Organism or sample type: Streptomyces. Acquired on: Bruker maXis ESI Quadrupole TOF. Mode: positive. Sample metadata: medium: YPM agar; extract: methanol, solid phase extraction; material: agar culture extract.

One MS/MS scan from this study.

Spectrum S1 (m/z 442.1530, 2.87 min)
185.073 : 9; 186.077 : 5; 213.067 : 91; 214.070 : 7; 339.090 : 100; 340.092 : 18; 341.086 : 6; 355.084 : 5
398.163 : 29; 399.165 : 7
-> Mass differences fit CO2 to 398.163. Formula: undetermined. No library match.
